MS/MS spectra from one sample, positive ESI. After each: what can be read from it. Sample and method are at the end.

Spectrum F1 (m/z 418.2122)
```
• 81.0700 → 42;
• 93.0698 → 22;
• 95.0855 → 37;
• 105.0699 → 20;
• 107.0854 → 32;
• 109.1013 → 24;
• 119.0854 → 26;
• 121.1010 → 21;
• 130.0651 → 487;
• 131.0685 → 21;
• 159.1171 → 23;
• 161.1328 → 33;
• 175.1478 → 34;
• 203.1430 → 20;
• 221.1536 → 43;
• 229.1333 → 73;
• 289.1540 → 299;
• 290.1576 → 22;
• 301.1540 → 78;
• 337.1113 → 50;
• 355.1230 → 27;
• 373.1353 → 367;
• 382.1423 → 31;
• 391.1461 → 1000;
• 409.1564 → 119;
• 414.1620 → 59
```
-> C25H28N3O3+; most likely C25H27N3O3 as [M+H]+. No structure assigned. Much of the strong signal is not assigned to this ion. RT 312 s.

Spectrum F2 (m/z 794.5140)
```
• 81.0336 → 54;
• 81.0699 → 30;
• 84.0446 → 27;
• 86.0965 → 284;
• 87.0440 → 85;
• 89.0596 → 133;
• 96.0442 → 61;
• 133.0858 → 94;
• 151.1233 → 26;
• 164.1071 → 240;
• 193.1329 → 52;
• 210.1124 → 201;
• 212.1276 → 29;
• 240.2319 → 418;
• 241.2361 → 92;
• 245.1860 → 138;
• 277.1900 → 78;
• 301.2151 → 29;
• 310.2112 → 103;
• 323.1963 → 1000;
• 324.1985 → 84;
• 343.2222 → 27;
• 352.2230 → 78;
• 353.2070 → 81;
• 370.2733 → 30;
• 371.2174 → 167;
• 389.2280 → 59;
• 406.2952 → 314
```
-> Low-mass fragments fit 164.1071 C10H14NO+, 96.0442 C5H6NO+, 89.0596 C4H9O2+, 87.0440 C4H7O2+, 86.0965 C5H12N+, 81.0336 C5H5O+. Possible markers: 86.0965 (leucine or isoleucine immonium). RT 299 s.

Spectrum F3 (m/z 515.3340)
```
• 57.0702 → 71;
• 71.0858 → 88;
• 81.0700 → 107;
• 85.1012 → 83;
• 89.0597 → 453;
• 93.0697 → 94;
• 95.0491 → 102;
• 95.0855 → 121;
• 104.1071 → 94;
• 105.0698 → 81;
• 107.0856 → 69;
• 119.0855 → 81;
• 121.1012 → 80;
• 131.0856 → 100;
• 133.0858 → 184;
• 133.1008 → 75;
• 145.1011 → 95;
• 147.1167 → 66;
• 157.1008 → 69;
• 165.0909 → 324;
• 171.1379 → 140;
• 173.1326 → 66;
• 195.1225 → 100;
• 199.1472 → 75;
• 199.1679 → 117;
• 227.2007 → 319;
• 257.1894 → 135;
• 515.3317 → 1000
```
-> Low-mass fragments fit 173.1326 C13H17+, 171.1379 C10H19O2+, 157.1008 C12H13+, 147.1167 C11H15+, 145.1011 C11H13+, 131.0856 C10H11+, 121.1012 C9H13+, 119.0855 C9H11+, 107.0856 C8H11+, 105.0698 C8H9+, 104.1071 C5H14NO+, 95.0855 C7H11+, 95.0491 C6H7O+, 93.0697 C7H9+, 89.0597 C4H9O2+, 85.1012 C6H13+, 81.0700 C6H9+, 71.0858 C5H11+, 57.0702 C4H9+. Possible markers: 104.1071 (choline), 89.0597 (polyethylene glycol unit). RT 348 s.

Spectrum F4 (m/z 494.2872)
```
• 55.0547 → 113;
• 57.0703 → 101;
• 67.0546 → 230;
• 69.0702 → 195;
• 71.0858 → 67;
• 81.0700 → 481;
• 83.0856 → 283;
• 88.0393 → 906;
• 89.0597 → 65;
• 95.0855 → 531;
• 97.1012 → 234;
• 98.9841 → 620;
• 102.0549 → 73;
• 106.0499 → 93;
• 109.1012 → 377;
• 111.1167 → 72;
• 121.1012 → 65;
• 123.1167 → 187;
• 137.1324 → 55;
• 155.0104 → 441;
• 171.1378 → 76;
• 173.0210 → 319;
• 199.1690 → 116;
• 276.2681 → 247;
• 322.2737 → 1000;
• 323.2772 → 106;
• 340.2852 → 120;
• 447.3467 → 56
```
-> A weak lead: LPS O-17:2, C23H44NO8P, [M+H]+. (p = 0.53). RT 357 s.
Annotated peaks: m/z 55.0547 C4H7+ | m/z 57.0703 C4H9+ | m/z 67.0546 C5H7+ | m/z 69.0702 C5H9+ | m/z 71.0858 C5H11+ | m/z 81.0700 C6H9+ | m/z 83.0856 C6H11+ | m/z 88.0393 C3H6NO2+ | m/z 89.0597 C4H9O2+ | m/z 95.0855 C7H11+ | m/z 97.1012 C7H13+ | m/z 98.9841 H4O4P+ | m/z 102.0549 C4H8NO2+ | m/z 106.0499 C3H8NO3+ | m/z 109.1012 C8H13+ | m/z 111.1167 C8H15+ | m/z 121.1012 C9H13+ | m/z 123.1167 C9H15+ | m/z 137.1324 C10H17+ | m/z 155.0104 C3H8O5P+ | m/z 171.1378 C10H19O2+ | m/z 173.0210 C3H10O6P+ | m/z 199.1690 C12H23O2+ | m/z 276.2681 C19H34N+ | m/z 322.2737 C20H36NO2+ | m/z 340.2852 C20H38NO3+

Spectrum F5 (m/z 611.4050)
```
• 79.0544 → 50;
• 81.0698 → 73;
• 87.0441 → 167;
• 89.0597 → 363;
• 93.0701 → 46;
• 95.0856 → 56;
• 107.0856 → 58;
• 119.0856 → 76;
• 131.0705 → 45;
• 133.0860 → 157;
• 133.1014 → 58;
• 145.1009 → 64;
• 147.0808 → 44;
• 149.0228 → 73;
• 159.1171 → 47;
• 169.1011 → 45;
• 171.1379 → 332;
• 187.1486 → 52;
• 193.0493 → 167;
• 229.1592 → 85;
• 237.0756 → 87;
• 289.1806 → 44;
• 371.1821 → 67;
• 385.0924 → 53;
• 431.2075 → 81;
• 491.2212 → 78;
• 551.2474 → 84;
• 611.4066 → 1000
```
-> Low-mass fragments fit 171.1379 C10H19O2+, 169.1011 C13H13+, 159.1171 C12H15+, 145.1009 C11H13+, 131.0705 C6H11O3+, 119.0856 C9H11+, 107.0856 C8H11+, 95.0856 C7H11+, 93.0701 C7H9+, 89.0597 C4H9O2+, 87.0441 C4H7O2+, 81.0698 C6H9+, 79.0544 C6H7+. Possible markers: 89.0597 (polyethylene glycol unit). RT 323 s.

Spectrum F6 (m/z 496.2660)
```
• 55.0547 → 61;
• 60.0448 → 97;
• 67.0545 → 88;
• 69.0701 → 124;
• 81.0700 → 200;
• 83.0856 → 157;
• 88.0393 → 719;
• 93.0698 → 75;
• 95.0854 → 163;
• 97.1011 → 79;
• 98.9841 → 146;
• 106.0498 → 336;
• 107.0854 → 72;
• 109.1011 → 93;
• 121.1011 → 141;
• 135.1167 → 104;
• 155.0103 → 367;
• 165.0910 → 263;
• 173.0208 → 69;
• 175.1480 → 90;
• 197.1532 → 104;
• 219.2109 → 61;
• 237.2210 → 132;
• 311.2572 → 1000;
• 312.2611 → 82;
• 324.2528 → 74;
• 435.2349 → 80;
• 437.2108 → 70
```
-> A weak lead: LPS 16:1, C22H42NO9P, [M+H]+. (p = 0.52). RT 330 s.
Annotated peaks: m/z 55.0547 C4H7+ | m/z 60.0448 C2H6NO+ | m/z 67.0545 C5H7+ | m/z 69.0701 C5H9+ | m/z 81.0700 C6H9+ | m/z 83.0856 C6H11+ | m/z 88.0393 C3H6NO2+ | m/z 93.0698 C7H9+ | m/z 95.0854 C7H11+ | m/z 97.1011 C7H13+ | m/z 98.9841 H4O4P+ | m/z 106.0498 C3H8NO3+ | m/z 107.0854 C8H11+ | m/z 109.1011 C8H13+ | m/z 121.1011 C9H13+ | m/z 135.1167 C10H15+ | m/z 155.0103 C3H8O5P+ | m/z 165.0910 C10H13O2+ | m/z 173.0208 C3H10O6P+ | m/z 175.1480 C13H19+ | m/z 197.1532 C12H21O2+ | m/z 219.2109 C16H27+ | m/z 237.2210 C16H29O+ | m/z 311.2572 C19H35O3+ | m/z 324.2528 C19H34NO3+

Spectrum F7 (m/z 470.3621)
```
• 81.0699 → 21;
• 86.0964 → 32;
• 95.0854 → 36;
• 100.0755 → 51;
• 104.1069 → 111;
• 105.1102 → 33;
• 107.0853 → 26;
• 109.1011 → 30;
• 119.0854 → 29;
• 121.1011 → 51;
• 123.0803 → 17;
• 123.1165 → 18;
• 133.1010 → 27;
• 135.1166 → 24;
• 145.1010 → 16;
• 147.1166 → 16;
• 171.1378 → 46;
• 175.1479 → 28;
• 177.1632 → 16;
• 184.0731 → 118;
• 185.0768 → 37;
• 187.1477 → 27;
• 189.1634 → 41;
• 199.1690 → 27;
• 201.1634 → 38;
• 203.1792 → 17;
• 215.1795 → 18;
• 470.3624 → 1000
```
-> Low-mass fragments fit 171.1378 C10H19O2+, 147.1166 C11H15+, 145.1010 C11H13+, 135.1166 C10H15+, 123.1165 C9H15+, 123.0803 C8H11O+, 121.1011 C9H13+, 119.0854 C9H11+, 109.1011 C8H13+, 107.0853 C8H11+, 104.1069 C5H14NO+, 100.0755 C5H10NO+, 95.0854 C7H11+, 86.0964 C5H12N+, 81.0699 C6H9+. Possible markers: 104.1069 (choline). RT 336 s.

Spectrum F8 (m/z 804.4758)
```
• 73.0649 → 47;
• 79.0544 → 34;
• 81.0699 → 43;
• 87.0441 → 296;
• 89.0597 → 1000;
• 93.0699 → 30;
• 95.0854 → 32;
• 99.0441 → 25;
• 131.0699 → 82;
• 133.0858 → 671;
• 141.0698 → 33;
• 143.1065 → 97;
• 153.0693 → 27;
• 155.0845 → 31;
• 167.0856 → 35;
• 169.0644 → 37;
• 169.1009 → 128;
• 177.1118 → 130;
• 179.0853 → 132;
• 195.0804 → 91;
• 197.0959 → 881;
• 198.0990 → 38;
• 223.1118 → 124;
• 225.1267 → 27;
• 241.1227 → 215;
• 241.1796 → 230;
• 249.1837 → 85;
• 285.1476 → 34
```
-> Low-mass fragments fit 169.1009 C13H13+, 143.1065 C8H15O2+, 89.0597 C4H9O2+, 87.0441 C4H7O2+. Possible markers: 89.0597 (polyethylene glycol unit). RT 312 s.

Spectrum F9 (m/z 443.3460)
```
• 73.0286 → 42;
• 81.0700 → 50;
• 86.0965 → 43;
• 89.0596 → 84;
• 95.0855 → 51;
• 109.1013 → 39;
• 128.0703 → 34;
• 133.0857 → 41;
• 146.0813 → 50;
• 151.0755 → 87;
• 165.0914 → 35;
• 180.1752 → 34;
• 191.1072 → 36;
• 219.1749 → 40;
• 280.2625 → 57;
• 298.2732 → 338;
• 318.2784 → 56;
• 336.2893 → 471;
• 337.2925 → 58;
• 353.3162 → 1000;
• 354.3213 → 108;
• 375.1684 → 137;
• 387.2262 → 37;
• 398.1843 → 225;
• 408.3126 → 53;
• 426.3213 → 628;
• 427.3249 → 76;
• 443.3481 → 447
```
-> Tentative formulas, best first: C24H47N2O5+ (score 0.77, explains 74%). Under C24H47N2O5+: fragment formulas: 426.3213 C24H44NO5+, 353.3162 C21H41N2O2+, 336.2893 C21H38NO2+, 318.2784 C21H36NO+, 298.2732 C18H36NO2+, 280.2625 C18H34NO+, 219.1749 C15H23O+, 151.0755 C9H11O2+, 146.0813 C6H12NO3+, 95.0855 C7H11+, 86.0965 C5H12N+, 81.0700 C6H9+, 73.0286 C3H5O2+. RT 314 s.

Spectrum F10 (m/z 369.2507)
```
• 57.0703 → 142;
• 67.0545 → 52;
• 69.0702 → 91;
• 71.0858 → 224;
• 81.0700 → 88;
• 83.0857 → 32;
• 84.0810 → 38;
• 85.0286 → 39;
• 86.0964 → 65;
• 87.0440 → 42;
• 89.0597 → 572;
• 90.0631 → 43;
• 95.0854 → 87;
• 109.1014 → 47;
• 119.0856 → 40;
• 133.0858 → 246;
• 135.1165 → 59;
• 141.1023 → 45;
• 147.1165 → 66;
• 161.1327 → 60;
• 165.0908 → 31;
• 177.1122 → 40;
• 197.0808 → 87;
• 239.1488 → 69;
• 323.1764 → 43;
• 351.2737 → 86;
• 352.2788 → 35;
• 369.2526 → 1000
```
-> Tentative formulas, best first: C16H38N2O5P+ (score 0.23, explains 84%). Low-mass fragments fit 161.1327 C12H17+, 147.1165 C11H15+, 141.1023 C7H13N2O+, 135.1165 C10H15+, 119.0856 C9H11+, 109.1014 C8H13+, 95.0854 C7H11+, 89.0597 C4H9O2+, 87.0440 C4H7O2+, 86.0964 C5H12N+, 85.0286 C4H5O2+, 84.0810 C5H10N+, 83.0857 C6H11+, 81.0700 C6H9+, 71.0858 C5H11+, 69.0702 C5H9+, 67.0545 C5H7+, 57.0703 C4H9+. Possible markers: 89.0597 (polyethylene glycol unit). RT 321 s.

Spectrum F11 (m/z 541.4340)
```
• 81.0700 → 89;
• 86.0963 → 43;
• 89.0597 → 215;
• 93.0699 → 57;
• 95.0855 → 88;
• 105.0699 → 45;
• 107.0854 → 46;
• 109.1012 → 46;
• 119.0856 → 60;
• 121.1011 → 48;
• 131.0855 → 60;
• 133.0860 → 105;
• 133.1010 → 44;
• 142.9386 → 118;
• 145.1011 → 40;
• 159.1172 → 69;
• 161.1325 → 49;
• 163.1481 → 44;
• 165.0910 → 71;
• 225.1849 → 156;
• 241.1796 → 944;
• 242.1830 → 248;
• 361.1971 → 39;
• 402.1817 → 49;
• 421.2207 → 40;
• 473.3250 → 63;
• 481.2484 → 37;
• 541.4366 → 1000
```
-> Low-mass fragments fit 161.1325 C12H17+, 159.1172 C12H15+, 131.0855 C10H11+, 121.1011 C9H13+, 119.0856 C9H11+, 95.0855 C7H11+, 93.0699 C7H9+, 89.0597 C4H9O2+, 81.0700 C6H9+. Possible markers: 89.0597 (polyethylene glycol unit). RT 300 s.

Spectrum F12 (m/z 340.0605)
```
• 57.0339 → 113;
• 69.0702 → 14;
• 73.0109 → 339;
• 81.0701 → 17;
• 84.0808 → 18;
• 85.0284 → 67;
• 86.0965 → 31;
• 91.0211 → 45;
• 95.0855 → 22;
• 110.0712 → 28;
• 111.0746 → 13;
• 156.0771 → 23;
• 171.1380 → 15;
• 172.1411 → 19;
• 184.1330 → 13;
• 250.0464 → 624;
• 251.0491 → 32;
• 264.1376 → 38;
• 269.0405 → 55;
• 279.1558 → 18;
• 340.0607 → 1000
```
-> Low-mass fragments fit 86.0965 C5H12N+, 85.0284 C4H5O2+, 57.0339 C3H5O+. RT 307 s.

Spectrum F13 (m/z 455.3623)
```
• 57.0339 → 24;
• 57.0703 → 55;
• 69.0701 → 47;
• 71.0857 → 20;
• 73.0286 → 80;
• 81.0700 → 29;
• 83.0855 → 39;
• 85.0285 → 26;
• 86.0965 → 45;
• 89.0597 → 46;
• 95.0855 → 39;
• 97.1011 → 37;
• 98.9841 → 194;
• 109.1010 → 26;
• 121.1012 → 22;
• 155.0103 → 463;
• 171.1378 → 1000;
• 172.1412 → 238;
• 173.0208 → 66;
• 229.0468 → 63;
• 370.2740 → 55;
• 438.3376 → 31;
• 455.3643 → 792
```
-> Tentative composition C29H47N2O2+. This ion alone may not settle the call. (p = 0.51). RT 338 s.
Annotated peaks: m/z 57.0703 C4H9+ | m/z 69.0701 C5H9+ | m/z 73.0286 C3H5O2+ | m/z 86.0965 C5H12N+ | m/z 171.1378 C10H19O2+ | m/z 370.2740 C24H36NO2+ loss of C5H11N | m/z 455.3643 C29H47N2O2+ precursor

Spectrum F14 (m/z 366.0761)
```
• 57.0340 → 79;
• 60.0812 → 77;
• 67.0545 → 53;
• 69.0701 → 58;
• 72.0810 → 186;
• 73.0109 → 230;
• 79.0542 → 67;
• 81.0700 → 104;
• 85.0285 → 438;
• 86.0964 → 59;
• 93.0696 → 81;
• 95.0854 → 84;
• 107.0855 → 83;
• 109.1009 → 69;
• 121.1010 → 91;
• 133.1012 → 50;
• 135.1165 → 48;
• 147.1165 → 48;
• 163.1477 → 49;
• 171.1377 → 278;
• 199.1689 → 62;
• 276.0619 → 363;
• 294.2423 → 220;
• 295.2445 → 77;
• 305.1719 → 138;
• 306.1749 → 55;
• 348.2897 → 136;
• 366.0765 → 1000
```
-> Low-mass fragments fit 163.1477 C12H19+, 147.1165 C11H15+, 135.1165 C10H15+, 121.1010 C9H13+, 109.1009 C8H13+, 107.0855 C8H11+, 95.0854 C7H11+, 93.0696 C7H9+, 86.0964 C5H12N+, 85.0285 C4H5O2+, 81.0700 C6H9+, 79.0542 C6H7+, 72.0810 C4H10N+, 69.0701 C5H9+, 67.0545 C5H7+, 60.0812 C3H10N+, 57.0340 C3H5O+. Possible markers: 85.0285 (the acylcarnitine marker). RT 345 s.

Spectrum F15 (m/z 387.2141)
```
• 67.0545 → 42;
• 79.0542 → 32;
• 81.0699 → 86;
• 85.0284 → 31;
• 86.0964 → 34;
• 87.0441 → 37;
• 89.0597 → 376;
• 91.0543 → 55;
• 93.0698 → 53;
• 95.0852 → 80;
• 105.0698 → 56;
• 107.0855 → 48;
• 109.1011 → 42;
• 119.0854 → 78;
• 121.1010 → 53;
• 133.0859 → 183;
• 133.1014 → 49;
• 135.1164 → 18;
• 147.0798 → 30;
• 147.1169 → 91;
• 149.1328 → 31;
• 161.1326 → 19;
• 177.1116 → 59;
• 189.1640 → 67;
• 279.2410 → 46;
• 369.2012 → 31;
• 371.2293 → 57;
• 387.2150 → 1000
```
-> C21H32NaO5+; most likely C21H32O5 as [M+Na]+. No structure assigned. (p = 0.84). RT 326 s.
Annotated peaks: m/z 67.0545 C5H7+ | m/z 79.0542 C6H7+ | m/z 81.0699 C6H9+ | m/z 85.0284 C4H5O2+ | m/z 87.0441 C4H7O2+ | m/z 91.0543 C7H7+ | m/z 93.0698 C7H9+ | m/z 95.0852 C7H11+ | m/z 105.0698 C8H9+ | m/z 107.0855 C8H11+ | m/z 109.1011 C8H13+ | m/z 119.0854 C9H11+ | m/z 121.1010 C9H13+ | m/z 135.1164 C10H15+ | m/z 147.0798 C10H11O+ | m/z 147.1169 C11H15+ | m/z 149.1328 C11H17+ | m/z 161.1326 C12H17+ | m/z 189.1640 C14H21+ | m/z 387.2150 C21H32NaO5+ precursor

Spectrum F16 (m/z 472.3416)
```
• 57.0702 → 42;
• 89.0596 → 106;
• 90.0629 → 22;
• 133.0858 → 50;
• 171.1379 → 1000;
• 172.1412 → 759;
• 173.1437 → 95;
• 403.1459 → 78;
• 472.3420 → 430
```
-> Tentative composition C29H46NO4+. (p = 0.51). RT 306 s.
Annotated peaks: m/z 57.0702 C4H9+ | m/z 171.1379 C10H19O2+ | m/z 472.3420 C29H46NO4+ precursor

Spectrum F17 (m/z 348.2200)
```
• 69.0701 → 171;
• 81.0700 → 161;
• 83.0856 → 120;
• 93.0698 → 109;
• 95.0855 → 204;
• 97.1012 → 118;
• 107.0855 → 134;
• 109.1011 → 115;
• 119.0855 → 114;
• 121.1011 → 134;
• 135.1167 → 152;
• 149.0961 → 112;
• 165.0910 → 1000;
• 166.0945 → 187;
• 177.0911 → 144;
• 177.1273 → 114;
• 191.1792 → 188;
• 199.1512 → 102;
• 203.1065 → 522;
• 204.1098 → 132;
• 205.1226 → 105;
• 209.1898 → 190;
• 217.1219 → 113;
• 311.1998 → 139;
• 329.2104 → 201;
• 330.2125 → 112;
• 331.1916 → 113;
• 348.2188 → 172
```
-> Ion formula C17H34NO4S+; adduct and structure open. This scan alone may not settle the call. (p = 0.96). RT 324 s.
Annotated peaks: m/z 69.0701 C5H9+ | m/z 81.0700 C6H9+ | m/z 83.0856 C6H11+ | m/z 93.0698 C7H9+ | m/z 95.0855 C7H11+ | m/z 97.1012 C7H13+ | m/z 107.0855 C8H11+ | m/z 109.1011 C8H13+ | m/z 119.0855 C9H11+ | m/z 121.1011 C9H13+ | m/z 135.1167 C10H15+ | m/z 149.0961 C10H13O+ | m/z 165.0910 C10H13O2+ | m/z 177.0911 C11H13O2+ | m/z 177.1273 C12H17O+ | m/z 191.1792 C14H23+ | m/z 199.1512 C12H23S+ | m/z 209.1898 C14H25O+ | m/z 348.2188 C17H34NO4S+ precursor

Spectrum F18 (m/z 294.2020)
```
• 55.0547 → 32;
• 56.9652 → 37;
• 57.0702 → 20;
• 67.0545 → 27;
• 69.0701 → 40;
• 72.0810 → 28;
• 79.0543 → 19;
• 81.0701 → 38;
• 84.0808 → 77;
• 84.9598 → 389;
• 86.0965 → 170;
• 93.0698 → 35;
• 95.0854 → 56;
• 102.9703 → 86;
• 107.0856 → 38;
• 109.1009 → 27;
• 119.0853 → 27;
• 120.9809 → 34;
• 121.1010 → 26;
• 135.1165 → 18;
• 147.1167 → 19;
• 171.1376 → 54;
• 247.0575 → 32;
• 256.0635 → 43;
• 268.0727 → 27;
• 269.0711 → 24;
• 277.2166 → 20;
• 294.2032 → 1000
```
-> Tentative composition C15H29NNaO3+. This ion alone may not settle the call. RT 312 s.

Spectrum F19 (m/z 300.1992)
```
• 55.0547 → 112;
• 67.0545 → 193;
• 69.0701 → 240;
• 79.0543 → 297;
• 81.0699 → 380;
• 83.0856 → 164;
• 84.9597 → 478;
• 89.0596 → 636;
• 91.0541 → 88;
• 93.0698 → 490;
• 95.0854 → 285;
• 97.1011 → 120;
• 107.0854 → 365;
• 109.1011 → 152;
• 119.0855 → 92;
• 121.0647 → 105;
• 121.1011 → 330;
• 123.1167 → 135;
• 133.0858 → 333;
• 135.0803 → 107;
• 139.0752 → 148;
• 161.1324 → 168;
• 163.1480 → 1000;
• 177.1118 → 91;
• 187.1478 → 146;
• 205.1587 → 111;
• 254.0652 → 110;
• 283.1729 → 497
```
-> Tentative composition C16H30NO2S+. This scan alone may not settle the call. (p = 0.85). RT 321 s.
Annotated peaks: m/z 55.0547 C4H7+ | m/z 67.0545 C5H7+ | m/z 69.0701 C5H9+ | m/z 79.0543 C6H7+ | m/z 81.0699 C6H9+ | m/z 83.0856 C6H11+ | m/z 91.0541 C7H7+ | m/z 93.0698 C7H9+ | m/z 95.0854 C7H11+ | m/z 97.1011 C7H13+ | m/z 107.0854 C8H11+ | m/z 109.1011 C8H13+ | m/z 119.0855 C9H11+ | m/z 121.0647 C8H9O+ | m/z 121.1011 C9H13+ | m/z 123.1167 C9H15+ | m/z 135.0803 C9H11O+ | m/z 139.0752 C8H11O2+ | m/z 161.1324 C12H17+ | m/z 163.1480 C12H19+ | m/z 187.1478 C14H19+ | m/z 205.1587 C14H21O+ loss of C2H9NOS | m/z 283.1729 C16H27O2S+ loss of NH3

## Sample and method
Organism or sample type: Homo sapiens
Acquired on: Q Exactive
Study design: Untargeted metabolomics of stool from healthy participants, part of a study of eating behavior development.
Clinical group: healthy
Material: stool
Extract: ethanol-water (9:1)
Method: C18 RP-UHPLC, Q Exactive, positive mode
Dataset: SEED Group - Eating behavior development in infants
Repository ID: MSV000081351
